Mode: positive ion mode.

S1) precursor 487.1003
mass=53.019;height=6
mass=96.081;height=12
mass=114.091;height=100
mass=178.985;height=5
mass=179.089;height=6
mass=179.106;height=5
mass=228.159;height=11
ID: Small ions: 114.091 C6H12NO+, 96.081 C6H10N+. Formula: undetermined. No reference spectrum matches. Retention 2.8 min.

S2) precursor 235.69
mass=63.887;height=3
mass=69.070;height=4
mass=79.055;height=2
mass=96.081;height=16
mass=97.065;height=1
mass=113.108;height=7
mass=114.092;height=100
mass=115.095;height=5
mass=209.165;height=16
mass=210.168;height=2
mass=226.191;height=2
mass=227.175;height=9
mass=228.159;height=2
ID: Formula: undetermined. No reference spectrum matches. Retention 1.4 min.

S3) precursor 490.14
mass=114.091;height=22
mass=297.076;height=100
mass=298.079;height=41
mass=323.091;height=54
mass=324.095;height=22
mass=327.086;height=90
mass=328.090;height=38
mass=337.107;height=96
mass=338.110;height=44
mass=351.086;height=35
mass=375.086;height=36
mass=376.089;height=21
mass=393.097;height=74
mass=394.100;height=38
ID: Best ion formula, uncertain: C24H25O11+. What was isolated is the M+1 isotope of that ion. Retention 2.6 min.

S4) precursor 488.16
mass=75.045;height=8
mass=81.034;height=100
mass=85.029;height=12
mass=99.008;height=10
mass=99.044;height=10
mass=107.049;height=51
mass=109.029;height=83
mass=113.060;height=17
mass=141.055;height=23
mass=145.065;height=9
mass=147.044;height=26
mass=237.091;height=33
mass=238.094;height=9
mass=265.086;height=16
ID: Small ions: 141.055 C7H9O3+, 113.060 C6H9O2+, 109.029 C6H5O2+, 107.049 C7H7O+, 99.044 C5H7O2+, 99.008 C4H3O3+, 85.029 C4H5O2+, 81.034 C5H5O+, 75.045 C3H7O2+. Formula: undetermined. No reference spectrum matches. Retention 2.1 min.

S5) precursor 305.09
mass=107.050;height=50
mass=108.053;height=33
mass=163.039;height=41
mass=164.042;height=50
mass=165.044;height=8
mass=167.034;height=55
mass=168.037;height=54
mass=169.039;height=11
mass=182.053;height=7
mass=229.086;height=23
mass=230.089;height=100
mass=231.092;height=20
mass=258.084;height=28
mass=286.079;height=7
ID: Small ions: 107.050 C7H7O+. Formula: undetermined. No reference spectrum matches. Retention 3.4 min.

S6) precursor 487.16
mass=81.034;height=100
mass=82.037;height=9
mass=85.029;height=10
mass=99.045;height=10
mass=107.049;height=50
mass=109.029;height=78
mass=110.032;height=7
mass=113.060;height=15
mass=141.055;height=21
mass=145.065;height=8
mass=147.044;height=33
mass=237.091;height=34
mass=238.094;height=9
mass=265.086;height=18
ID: Small ions: 141.055 C7H9O3+, 113.060 C6H9O2+, 109.029 C6H5O2+, 107.049 C7H7O+, 99.045 C5H7O2+, 85.029 C4H5O2+, 81.034 C5H5O+. Formula: undetermined. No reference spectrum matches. Retention 1.9 min.

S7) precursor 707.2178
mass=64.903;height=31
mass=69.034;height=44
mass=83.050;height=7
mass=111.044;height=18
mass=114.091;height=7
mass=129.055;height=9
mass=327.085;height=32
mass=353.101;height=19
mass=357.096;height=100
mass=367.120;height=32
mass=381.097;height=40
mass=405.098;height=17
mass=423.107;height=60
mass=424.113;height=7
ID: Small ions: 129.055 C6H9O3+, 114.091 C6H12NO+, 111.044 C6H7O2+, 83.050 C5H7O+, 69.034 C4H5O+. Formula: undetermined. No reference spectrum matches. Retention 2.9 min.

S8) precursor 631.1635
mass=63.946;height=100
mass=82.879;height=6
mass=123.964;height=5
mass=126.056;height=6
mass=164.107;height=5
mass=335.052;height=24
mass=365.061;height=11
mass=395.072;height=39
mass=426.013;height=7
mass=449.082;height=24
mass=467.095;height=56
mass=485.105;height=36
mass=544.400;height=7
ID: Small ions: 164.107 C10H14NO+. Formula: undetermined. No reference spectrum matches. Retention 1.7 min.

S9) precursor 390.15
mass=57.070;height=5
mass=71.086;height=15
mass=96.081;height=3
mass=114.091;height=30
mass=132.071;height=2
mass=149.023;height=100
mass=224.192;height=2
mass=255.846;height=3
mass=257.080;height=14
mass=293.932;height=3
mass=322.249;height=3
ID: Small ions: 114.091 C6H12NO+, 71.086 C5H11+. Formula: undetermined. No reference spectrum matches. Retention 3.0 min.

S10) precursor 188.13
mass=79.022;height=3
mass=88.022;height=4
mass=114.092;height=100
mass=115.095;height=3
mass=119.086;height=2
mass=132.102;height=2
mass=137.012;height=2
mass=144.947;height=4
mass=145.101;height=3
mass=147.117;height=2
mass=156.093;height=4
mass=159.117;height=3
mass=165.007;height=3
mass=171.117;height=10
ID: Small ions: 114.092 C6H12NO+. Formula: undetermined. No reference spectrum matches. Retention 1.5 min.

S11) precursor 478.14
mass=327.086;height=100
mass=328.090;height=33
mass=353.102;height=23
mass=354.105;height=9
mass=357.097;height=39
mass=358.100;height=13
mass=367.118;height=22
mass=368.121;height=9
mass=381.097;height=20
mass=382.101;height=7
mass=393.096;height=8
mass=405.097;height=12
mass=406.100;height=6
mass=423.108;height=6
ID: Best ion formula, uncertain: C23H25O11+. What was isolated is the M+1 isotope of that ion. Retention 2.1 min.

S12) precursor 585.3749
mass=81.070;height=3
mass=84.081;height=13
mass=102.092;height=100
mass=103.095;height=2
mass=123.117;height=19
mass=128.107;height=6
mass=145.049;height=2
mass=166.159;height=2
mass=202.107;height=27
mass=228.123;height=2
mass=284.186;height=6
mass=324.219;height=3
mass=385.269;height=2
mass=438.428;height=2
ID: Small ions: 128.107 C7H14NO+, 123.117 C9H15+, 102.092 C5H12NO+, 84.081 C5H10N+. Formula: undetermined. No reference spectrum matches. Retention 1.4 min.

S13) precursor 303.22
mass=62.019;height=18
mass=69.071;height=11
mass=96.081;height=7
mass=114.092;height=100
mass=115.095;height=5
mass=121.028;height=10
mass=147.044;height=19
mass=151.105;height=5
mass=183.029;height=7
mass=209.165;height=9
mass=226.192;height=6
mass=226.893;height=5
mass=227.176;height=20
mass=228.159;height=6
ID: Small ions: 114.092 C6H12NO+, 96.081 C6H10N+, 69.071 C5H9+. Formula: undetermined. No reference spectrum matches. Retention 1.6 min.

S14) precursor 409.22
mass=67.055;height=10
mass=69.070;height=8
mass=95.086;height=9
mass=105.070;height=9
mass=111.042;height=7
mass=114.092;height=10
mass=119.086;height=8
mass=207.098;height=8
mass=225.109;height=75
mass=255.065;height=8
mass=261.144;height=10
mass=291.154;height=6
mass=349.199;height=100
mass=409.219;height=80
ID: Small ions: 119.086 C9H11+, 114.092 C6H12NO+, 105.070 C8H9+, 95.086 C7H11+, 69.070 C5H9+, 67.055 C5H7+. Formula: undetermined. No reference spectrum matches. Retention 3.4 min.

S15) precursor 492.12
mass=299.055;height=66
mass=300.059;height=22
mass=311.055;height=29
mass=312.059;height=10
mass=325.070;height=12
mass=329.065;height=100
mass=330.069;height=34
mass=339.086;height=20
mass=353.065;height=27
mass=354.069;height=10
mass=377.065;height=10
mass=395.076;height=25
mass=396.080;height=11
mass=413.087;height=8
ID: Reads as iron adduct ion (FeC15H34NO11S+). Retention 2.3 min.

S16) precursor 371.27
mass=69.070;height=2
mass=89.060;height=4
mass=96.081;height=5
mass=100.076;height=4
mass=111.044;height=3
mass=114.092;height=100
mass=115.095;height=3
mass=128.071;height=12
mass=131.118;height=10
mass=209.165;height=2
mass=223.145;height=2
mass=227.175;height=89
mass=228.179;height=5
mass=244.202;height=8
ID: Small ions: 131.118 C6H15N2O+, 128.071 C6H10NO2+, 114.092 C6H12NO+. Formula: undetermined. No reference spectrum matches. Retention 1.3 min.

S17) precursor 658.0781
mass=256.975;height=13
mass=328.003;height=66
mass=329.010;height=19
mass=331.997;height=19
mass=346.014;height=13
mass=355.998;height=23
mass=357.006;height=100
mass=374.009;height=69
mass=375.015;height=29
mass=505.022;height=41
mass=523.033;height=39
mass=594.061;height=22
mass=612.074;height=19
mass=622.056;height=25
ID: Formula: undetermined. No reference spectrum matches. Retention 3.4 min.

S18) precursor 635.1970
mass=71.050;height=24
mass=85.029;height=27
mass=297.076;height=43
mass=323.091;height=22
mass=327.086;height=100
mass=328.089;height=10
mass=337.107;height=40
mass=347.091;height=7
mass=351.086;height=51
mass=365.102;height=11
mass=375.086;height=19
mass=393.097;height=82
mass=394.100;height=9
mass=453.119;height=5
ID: Small ions: 85.029 C4H5O2+, 71.050 C4H7O+. Formula: undetermined. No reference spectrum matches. Retention 2.5 min.

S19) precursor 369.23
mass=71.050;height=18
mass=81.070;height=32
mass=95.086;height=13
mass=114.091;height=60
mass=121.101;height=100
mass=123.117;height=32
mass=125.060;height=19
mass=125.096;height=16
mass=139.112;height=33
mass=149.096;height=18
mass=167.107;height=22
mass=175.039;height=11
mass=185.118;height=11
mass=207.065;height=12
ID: Small ions: 149.096 C10H13O+, 125.096 C8H13O+, 125.060 C7H9O2+, 123.117 C9H15+, 114.091 C6H12NO+, 95.086 C7H11+, 81.070 C6H9+, 71.050 C4H7O+. Formula: undetermined. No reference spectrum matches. Retention 3.2 min.

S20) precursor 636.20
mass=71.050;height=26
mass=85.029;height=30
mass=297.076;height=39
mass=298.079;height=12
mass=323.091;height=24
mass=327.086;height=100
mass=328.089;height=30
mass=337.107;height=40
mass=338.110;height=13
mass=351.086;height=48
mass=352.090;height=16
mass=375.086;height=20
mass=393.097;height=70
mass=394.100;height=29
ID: Likely formula C30H34O15 ([M+H]+, ion C30H35O15+). What was isolated is the M+1 isotope of that ion. Retention 2.5 min.

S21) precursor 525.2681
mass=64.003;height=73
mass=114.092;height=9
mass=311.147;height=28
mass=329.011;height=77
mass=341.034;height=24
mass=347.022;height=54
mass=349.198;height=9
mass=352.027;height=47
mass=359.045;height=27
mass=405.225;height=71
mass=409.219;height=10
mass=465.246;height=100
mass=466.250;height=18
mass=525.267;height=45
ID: Small ions: 114.092 C6H12NO+. Formula: undetermined. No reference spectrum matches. Retention 3.4 min.

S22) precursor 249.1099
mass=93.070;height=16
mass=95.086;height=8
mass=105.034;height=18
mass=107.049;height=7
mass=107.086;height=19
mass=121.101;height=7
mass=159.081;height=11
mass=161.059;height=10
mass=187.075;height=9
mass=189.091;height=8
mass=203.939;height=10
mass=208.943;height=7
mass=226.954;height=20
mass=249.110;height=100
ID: Small ions: 107.086 C8H11+, 107.049 C7H7O+, 95.086 C7H11+, 93.070 C7H9+. Formula: undetermined. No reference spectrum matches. Retention 3.0 min.

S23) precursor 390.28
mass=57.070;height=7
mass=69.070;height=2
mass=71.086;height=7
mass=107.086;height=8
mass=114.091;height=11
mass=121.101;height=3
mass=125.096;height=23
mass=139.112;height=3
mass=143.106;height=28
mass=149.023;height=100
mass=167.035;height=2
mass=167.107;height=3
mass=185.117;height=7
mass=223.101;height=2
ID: Small ions: 125.096 C8H13O+, 114.091 C6H12NO+, 107.086 C8H11+, 71.086 C5H11+, 57.070 C4H9+. Formula: undetermined. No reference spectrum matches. Retention 3.1 min.

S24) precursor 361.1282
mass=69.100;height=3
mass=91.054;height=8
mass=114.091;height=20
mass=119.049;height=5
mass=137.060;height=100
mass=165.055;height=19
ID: Small ions: 114.091 C6H12NO+, 91.054 C7H7+. Formula: undetermined. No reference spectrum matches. Retention 2.9 min.

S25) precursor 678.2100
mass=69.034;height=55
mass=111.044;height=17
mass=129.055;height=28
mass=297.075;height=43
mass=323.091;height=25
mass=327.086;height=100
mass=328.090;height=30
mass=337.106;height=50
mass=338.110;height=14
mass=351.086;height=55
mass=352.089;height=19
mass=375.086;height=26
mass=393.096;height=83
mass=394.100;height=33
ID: Likely formula C32H36O16 ([M+H]+, ion C32H37O16+). What was isolated is the M+1 isotope of that ion. Retention 2.8 min.

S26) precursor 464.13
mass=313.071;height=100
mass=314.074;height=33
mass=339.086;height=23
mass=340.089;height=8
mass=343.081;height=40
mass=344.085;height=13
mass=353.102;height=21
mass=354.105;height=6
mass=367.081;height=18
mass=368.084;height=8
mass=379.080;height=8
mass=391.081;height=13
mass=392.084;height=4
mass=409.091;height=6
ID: Formula: undetermined. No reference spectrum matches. Retention 1.8 min.

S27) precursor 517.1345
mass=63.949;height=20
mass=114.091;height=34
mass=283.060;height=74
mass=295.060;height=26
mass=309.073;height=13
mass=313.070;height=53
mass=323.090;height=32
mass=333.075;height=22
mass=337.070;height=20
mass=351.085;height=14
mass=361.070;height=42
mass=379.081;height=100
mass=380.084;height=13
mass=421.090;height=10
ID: Small ions: 114.091 C6H12NO+. Formula: undetermined. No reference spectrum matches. Retention 2.8 min.

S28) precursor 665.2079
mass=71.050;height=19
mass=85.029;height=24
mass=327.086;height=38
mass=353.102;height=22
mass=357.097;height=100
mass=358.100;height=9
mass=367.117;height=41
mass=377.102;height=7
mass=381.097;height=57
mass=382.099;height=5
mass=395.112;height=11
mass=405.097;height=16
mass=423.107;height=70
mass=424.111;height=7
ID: Small ions: 85.029 C4H5O2+, 71.050 C4H7O+. Formula: undetermined. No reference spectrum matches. Retention 2.6 min.

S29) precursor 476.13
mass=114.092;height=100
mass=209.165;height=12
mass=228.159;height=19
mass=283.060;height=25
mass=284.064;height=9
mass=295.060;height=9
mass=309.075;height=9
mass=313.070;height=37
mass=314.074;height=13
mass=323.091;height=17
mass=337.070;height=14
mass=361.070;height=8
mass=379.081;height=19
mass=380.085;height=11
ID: Small ions: 114.092 C6H12NO+. Formula: undetermined. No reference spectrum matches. Retention 2.5 min.

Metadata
Sample origin: Euphorbiaceae
Acquired on: Q-Exactive Plus
Study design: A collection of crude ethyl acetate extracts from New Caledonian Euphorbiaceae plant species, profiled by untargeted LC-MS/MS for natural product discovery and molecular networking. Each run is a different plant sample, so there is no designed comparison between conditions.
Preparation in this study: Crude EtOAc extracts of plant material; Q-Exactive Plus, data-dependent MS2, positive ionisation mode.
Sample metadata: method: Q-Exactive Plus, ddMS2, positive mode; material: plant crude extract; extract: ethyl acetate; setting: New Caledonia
Study: New Caledonian Euphorbiaceae part1
Repository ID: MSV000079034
